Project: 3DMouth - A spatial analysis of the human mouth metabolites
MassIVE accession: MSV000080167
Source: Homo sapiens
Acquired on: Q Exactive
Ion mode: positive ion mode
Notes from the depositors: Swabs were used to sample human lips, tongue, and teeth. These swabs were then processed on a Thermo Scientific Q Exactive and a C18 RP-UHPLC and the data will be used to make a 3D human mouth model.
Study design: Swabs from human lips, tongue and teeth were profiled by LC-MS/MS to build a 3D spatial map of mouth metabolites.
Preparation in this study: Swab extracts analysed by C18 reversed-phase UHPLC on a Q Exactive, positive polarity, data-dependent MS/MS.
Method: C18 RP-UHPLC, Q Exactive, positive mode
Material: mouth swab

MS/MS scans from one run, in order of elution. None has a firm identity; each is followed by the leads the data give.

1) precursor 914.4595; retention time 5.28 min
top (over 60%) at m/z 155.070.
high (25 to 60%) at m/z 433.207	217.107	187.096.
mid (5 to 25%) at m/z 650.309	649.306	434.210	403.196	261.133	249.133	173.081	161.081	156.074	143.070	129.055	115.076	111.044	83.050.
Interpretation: Likely formula C41H68O21 ([M+NH4]+, ion C41H72NO21+).
Annotated peaks: m/z 83.050 C5H7O+ | m/z 111.044 C6H7O2+ | m/z 115.076 C6H11O2+ | m/z 129.055 C6H9O3+ | m/z 143.070 C7H11O3+ | m/z 161.081 C7H13O4+ | m/z 173.081 C8H13O4+ | m/z 187.096 C9H15O4+ | m/z 217.107 C10H17O5+ | m/z 249.133 C11H21O6+ | m/z 261.133 C12H21O6+ | m/z 649.306 C30H49O15+

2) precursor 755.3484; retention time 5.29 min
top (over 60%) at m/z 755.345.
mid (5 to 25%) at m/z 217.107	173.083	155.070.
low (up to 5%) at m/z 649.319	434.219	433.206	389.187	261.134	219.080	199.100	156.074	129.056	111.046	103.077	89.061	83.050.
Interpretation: Fragments with one fitting formula: 111.046 C6H7O2+, 103.077 C5H11O2+, 89.061 C4H9O2+.

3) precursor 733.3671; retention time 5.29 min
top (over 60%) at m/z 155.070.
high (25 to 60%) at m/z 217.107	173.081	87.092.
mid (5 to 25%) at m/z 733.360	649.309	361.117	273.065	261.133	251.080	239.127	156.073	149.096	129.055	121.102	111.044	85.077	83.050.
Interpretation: Fragments with one fitting formula: 87.092 C4H11N2+, 85.077 C4H9N2+.

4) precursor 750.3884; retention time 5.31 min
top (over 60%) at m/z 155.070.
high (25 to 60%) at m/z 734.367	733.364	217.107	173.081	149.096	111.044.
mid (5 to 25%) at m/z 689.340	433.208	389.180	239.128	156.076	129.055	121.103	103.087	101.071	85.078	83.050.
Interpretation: Formula candidates: C30H60N3O18+ (100% of fragment height); C48H52N3O5+ (100% of fragment height). Mass differences fit NH3 to 733.364. Fragments with one fitting formula: 121.103 C9H13+, 103.087 C4H11N2O+, 101.071 C4H9N2O+, 85.078 C4H9N2+.

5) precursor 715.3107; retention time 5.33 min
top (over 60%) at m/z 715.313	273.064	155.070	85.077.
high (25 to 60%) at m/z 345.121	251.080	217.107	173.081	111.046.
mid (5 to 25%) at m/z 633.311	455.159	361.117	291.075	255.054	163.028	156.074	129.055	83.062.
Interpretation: Likely formula C32H52O16 ([M+Na]+, ion C32H52NaO16+). Likely class: Carboxylic acids and derivatives. Another ion of the same compound would help confirm this.
Annotated peaks: m/z 111.046 C6H7O2+ | m/z 129.055 C6H9O3+ | m/z 173.081 C8H13O4+ | m/z 273.064 C11H13O8+ | m/z 291.075 C11H15O9+ | m/z 345.121 C15H21O9+ | m/z 361.117 C15H21O10+ | m/z 715.313 precursor

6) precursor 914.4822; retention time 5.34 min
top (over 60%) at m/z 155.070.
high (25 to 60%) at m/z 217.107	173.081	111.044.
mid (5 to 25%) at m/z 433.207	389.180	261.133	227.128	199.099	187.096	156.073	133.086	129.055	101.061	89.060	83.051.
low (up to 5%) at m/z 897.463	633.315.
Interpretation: Fragments with one fitting formula: 101.061 C5H9O2+, 89.060 C4H9O2+, 83.051 C5H7O+.

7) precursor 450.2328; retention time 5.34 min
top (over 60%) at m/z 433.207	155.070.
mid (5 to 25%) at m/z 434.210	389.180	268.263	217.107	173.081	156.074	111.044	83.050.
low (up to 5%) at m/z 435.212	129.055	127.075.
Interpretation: Likely 1,4,7,14,17,20-hexaoxacyclohexacosane-8,13,21,26-tetrone, O=C1CCCCC(=O)OCCOCCOC(=O)CCCCC(=O)OCCOCCO1 (C20H32O10, [M+NH4]+).
Annotated peaks: m/z 83.050 C5H7O+ | m/z 111.044 C6H7O2+ | m/z 129.055 C6H9O3+ | m/z 173.081 C8H13O4+ | m/z 217.107 C10H17O5+ | m/z 389.180 C18H29O9+ (C2H7NO lost) | m/z 433.207 C20H33O10+ (NH3 lost)
Ranked candidates for C20H32O10 [M+NH4]+: 1,4,7,14,17,20-hexaoxacyclohexacosane-8,13,21,26-tetrone, O=C1CCCCC(=O)OCCOCCOC(=O)CCCCC(=O)OCCOCCO1 74% | not listed 26%

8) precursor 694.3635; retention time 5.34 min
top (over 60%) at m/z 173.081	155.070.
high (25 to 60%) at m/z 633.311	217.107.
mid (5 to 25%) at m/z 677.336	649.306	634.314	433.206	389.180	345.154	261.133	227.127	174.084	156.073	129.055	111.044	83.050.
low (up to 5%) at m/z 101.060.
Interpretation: Ion formula probably C32H56NO15+.
Annotated peaks: m/z 83.050 C5H7O+ | m/z 101.060 C5H9O2+ | m/z 111.044 C6H7O2+ | m/z 129.055 C6H9O3+ | m/z 173.081 C8H13O4+ | m/z 217.107 C10H17O5+ | m/z 227.127 C12H19O4+ | m/z 261.133 C12H21O6+ | m/z 345.154 C16H25O8+ | m/z 389.180 C18H29O9+ | m/z 433.206 C20H33O10+ | m/z 633.311 C30H49O14+ (C2H7NO lost) | m/z 649.306 C30H49O15+ (C2H7N lost) | m/z 677.336 C32H53O15+ (NH3 lost)

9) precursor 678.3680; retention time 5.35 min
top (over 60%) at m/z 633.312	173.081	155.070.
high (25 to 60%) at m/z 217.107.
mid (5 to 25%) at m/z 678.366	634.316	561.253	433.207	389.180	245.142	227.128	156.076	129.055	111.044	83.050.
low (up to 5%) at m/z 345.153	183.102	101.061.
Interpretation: Formula candidates: C32H56NO14+ (97% of fragment height). Mass differences fit C2H7N to 633.312.

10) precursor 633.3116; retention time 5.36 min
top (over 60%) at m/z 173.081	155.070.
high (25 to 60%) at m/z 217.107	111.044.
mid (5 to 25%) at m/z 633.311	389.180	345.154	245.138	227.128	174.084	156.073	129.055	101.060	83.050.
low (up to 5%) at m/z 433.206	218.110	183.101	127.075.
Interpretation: Ion formula probably C30H49O14+.
Annotated peaks: m/z 83.050 C5H7O+ | m/z 101.060 C5H9O2+ | m/z 111.044 C6H7O2+ | m/z 127.075 C7H11O2+ | m/z 129.055 C6H9O3+ | m/z 173.081 C8H13O4+ | m/z 183.101 C10H15O3+ | m/z 217.107 C10H17O5+ | m/z 227.128 C12H19O4+ | m/z 245.138 C12H21O5+ | m/z 345.154 C16H25O8+ | m/z 389.180 C18H29O9+ | m/z 433.206 C20H33O10+ | m/z 633.311 precursor

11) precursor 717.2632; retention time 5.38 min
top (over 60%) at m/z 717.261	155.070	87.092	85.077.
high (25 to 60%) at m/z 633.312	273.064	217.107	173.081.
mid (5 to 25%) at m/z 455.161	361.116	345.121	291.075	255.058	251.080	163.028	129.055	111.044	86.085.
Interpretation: Fragments with one fitting formula: 87.092 C4H11N2+, 85.077 C4H9N2+.

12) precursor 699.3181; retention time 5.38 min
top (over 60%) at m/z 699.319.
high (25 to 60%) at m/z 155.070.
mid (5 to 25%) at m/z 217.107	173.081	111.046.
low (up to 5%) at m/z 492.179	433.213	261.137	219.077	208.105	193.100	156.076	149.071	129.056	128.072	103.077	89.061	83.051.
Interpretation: Fragments with one fitting formula: 111.046 C6H7O2+, 89.061 C4H9O2+.

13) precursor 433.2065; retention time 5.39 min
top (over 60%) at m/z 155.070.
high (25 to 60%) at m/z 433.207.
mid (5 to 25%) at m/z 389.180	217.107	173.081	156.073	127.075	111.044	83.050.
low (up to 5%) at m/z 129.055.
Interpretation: [M+H]+ of C20H32O10; best candidate, uncertain: 1,4,7,14,17,20-hexaoxacyclohexacosane-8,13,21,26-tetrone, O=C1CCCCC(=O)OCCOCCOC(=O)CCCCC(=O)OCCOCCO1. Likely class: Carboxylic acids and derivatives.
Annotated peaks: m/z 83.050 C5H7O+ | m/z 111.044 C6H7O2+ | m/z 127.075 C7H11O2+ | m/z 173.081 C8H13O4+ | m/z 217.107 C10H17O5+ | m/z 389.180 C18H29O9+ (C2H4O lost) | m/z 433.207 precursor
Ranked candidates for C20H32O10 [M+H]+: 1,4,7,14,17,20-hexaoxacyclohexacosane-8,13,21,26-tetrone, O=C1CCCCC(=O)OCCOCCOC(=O)CCCCC(=O)OCCOCCO1 67% | not listed 33%

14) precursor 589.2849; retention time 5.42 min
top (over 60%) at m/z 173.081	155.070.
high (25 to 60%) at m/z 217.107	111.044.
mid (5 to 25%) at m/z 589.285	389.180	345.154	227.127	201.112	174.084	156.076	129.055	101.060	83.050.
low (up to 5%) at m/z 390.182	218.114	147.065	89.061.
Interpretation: Ion formula probably C28H45O13+.
Annotated peaks: m/z 83.050 C5H7O+ | m/z 89.061 C4H9O2+ | m/z 101.060 C5H9O2+ | m/z 111.044 C6H7O2+ | m/z 129.055 C6H9O3+ | m/z 147.065 C6H11O4+ | m/z 173.081 C8H13O4+ | m/z 201.112 C10H17O4+ | m/z 217.107 C10H17O5+ | m/z 227.127 C12H19O4+ | m/z 345.154 C16H25O8+ | m/z 389.180 C18H29O9+ | m/z 589.285 precursor

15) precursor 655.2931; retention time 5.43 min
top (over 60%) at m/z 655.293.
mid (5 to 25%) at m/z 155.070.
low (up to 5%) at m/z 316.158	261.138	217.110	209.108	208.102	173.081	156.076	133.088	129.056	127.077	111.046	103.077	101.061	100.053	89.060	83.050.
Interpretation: Likely formula C30H48O14 ([M+Na]+, ion C30H48NaO14+). Another ion of the same compound would help confirm this.
Annotated peaks: m/z 83.050 C5H7O+ | m/z 89.060 C4H9O2+ | m/z 101.061 C5H9O2+ | m/z 103.077 C5H11O2+ | m/z 111.046 C6H7O2+ | m/z 127.077 C7H11O2+ | m/z 129.056 C6H9O3+ | m/z 655.293 precursor

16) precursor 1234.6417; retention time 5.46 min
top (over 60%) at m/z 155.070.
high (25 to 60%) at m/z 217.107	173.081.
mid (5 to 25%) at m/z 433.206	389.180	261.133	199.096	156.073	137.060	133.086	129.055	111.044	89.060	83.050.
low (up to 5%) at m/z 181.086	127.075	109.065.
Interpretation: Ion formula probably C56H100NO28+. Another ion of the same compound would help confirm this.
Annotated peaks: m/z 83.050 C5H7O+ | m/z 89.060 C4H9O2+ | m/z 111.044 C6H7O2+ | m/z 127.075 C7H11O2+ | m/z 129.055 C6H9O3+ | m/z 137.060 C8H9O2+ | m/z 173.081 C8H13O4+ | m/z 181.086 C10H13O3+ | m/z 199.096 C10H15O4+ | m/z 217.107 C10H17O5+ | m/z 261.133 C12H21O6+ | m/z 389.180 C18H29O9+

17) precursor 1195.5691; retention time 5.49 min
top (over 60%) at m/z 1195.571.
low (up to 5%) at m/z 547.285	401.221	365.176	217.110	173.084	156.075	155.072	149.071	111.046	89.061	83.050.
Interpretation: Fragments with one fitting formula: 111.046 C6H7O2+, 89.061 C4H9O2+.

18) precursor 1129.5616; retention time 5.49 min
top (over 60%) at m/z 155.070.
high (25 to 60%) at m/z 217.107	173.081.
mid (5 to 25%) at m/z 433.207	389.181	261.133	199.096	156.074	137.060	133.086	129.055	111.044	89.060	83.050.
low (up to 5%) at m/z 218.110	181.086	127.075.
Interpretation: Likely formula C26H44O13 ([2M+H]+, ion C52H89O26+). Likely class: Carboxylic acids and derivatives. Another ion of the same compound would help confirm this.
Annotated peaks: m/z 83.050 C5H7O+ | m/z 89.060 C4H9O2+ | m/z 111.044 C6H7O2+ | m/z 127.075 C7H11O2+ | m/z 129.055 C6H9O3+ | m/z 137.060 C8H9O2+ | m/z 173.081 C8H13O4+ | m/z 199.096 C10H15O4+ | m/z 217.107 C10H17O5+ | m/z 261.133 C12H21O6+ | m/z 389.181 C18H29O9+

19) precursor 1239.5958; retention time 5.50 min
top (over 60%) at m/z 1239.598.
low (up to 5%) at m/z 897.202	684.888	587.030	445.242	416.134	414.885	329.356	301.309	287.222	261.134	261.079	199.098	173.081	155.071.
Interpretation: Ion formula probably C56H96NaO28+. Another ion of the same compound would help confirm this.
Annotated peaks: m/z 173.081 C8H13O4+ | m/z 199.098 C10H15O4+ | m/z 261.079 C14H13O5+ | m/z 287.222 C16H31O4+ | m/z 301.309 C19H41O2+ | m/z 1239.598 precursor

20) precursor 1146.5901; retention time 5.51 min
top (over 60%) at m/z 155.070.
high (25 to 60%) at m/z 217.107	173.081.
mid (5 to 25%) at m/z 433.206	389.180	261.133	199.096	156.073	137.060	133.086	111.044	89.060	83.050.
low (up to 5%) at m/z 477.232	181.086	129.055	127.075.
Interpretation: Likely formula C26H44O13 ([2M+NH4]+, ion C52H92NO26+). Likely class: Carboxylic acids and derivatives. Another ion of the same compound would help confirm this.
Annotated peaks: m/z 83.050 C5H7O+ | m/z 89.060 C4H9O2+ | m/z 111.044 C6H7O2+ | m/z 127.075 C7H11O2+ | m/z 129.055 C6H9O3+ | m/z 137.060 C8H9O2+ | m/z 173.081 C8H13O4+ | m/z 199.096 C10H15O4+ | m/z 217.107 C10H17O5+ | m/z 261.133 C12H21O6+ | m/z 389.180 C18H29O9+

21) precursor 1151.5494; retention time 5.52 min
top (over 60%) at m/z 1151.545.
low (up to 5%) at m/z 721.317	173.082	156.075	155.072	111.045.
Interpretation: Likely formula C26H44O13 ([2M+Na]+, ion C52H88NaO26+). Another ion of the same compound would help confirm this.
Annotated peaks: m/z 111.045 C6H7O2+ | m/z 173.082 C8H13O4+ | m/z 1151.545 precursor

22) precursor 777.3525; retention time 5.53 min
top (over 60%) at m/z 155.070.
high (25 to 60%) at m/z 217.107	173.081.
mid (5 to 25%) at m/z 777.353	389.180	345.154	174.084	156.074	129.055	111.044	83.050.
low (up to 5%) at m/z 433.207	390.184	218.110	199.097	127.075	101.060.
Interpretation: Likely formula C18H28O9 ([2M+H]+, ion C36H57O18+). Another ion of the same compound would help confirm this.
Annotated peaks: m/z 83.050 C5H7O+ | m/z 111.044 C6H7O2+ | m/z 127.075 C7H11O2+ | m/z 129.055 C6H9O3+ | m/z 173.081 C8H13O4+ | m/z 217.107 C10H17O5+ | m/z 345.154 C16H25O8+ | m/z 389.180 C18H29O9+ | m/z 433.207 C20H33O10+ | m/z 777.353 precursor

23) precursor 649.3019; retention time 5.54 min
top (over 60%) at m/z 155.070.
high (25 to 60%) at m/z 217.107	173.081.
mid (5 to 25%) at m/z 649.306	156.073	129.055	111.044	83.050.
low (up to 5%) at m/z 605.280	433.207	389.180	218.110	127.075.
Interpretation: Ion formula probably C30H49O15+.
Annotated peaks: m/z 83.050 C5H7O+ | m/z 111.044 C6H7O2+ | m/z 127.075 C7H11O2+ | m/z 129.055 C6H9O3+ | m/z 173.081 C8H13O4+ | m/z 217.107 C10H17O5+ | m/z 389.180 C18H29O9+ | m/z 649.306 precursor
Ranked candidates for C30H48O15 [M+H]+: O=C1CCCCC(=O)OCCOCCOC(=O)CCCCC(=O)OCCOCCOC(=O)CCCCC(=O)OCCOCCO1 (in silico) 22% | not listed 78%

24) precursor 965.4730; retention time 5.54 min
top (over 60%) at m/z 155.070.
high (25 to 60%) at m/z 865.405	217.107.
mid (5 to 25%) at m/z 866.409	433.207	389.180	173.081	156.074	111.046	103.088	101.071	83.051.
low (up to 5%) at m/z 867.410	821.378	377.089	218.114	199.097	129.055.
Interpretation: Fragments with one fitting formula: 111.046 C6H7O2+, 103.088 C4H11N2O+, 101.071 C4H9N2O+, 83.051 C5H7O+.

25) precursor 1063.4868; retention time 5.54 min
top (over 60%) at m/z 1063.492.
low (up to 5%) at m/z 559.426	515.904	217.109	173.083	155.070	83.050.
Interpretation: Ion formula probably C48H80NaO24+. Another ion of the same compound would help confirm this.
Annotated peaks: m/z 83.050 C5H7O+ | m/z 173.083 C8H13O4+ | m/z 217.109 C10H17O5+ | m/z 1063.492 precursor
